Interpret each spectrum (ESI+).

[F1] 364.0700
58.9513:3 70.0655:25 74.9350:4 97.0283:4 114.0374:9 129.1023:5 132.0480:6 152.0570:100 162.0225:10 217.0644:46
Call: Small ions: 129.1023 C6H13N2O+, 70.0655 C4H8N+. Commonly read as 70.0655 (proline immonium), though other structures fit. No confident formula. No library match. RT = 0.4 min

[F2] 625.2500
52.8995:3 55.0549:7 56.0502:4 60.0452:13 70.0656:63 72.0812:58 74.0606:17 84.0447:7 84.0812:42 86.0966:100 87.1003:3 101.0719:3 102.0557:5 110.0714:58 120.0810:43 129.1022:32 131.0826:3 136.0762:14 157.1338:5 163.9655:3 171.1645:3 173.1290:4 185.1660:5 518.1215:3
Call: Small ions: 86.0966 C5H12N+, 72.0812 C4H10N+, 70.0656 C4H8N+. Commonly read as 86.0966 (leucine or isoleucine immonium), 70.0656 (proline immonium), though other structures fit. No confident formula. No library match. RT = 4.4 min

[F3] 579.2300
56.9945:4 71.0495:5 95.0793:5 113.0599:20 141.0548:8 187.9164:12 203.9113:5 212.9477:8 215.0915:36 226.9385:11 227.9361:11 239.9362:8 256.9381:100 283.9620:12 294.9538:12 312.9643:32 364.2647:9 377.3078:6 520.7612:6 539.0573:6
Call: Small ions: 141.0548 C7H9O3+, 113.0599 C6H9O2+, 71.0495 C4H7O+. No confident formula. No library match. RT = 7.0 min

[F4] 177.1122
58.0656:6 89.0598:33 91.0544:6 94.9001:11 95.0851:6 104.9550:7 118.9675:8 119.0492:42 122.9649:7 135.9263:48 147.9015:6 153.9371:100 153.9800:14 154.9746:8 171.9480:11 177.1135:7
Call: The ion is C8H17O4+. May be an in-source fragment. Some main peaks are unassigned, so the spectrum may be mixed. RT = 7.4 min

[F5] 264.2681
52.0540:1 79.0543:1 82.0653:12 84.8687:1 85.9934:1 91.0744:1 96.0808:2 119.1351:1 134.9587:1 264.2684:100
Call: Tentative composition C18H34N+. This scan alone may not settle the call. RT = 10.5 min

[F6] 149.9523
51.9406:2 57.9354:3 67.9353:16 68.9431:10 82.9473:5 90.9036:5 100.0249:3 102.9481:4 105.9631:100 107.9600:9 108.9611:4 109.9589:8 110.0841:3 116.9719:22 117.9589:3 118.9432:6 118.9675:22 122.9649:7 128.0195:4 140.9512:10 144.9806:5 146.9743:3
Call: Reads as inorganic or metal-containing ion. RT = 11.9 min

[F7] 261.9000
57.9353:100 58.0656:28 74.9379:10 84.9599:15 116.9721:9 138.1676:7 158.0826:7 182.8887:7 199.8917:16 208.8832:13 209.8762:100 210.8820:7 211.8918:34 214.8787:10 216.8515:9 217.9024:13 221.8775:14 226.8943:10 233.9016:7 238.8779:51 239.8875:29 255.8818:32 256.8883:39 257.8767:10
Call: Reads as inorganic or metal-containing ion. RT = 11.9 min

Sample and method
Source: Mus musculus
Acquired on: Q Exactive
Extract: methanol-water (1:1)
Method: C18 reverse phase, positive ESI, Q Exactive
Sex: female
Material: uterus
Study: ABX 3D Mouse Plates 17-21
Repository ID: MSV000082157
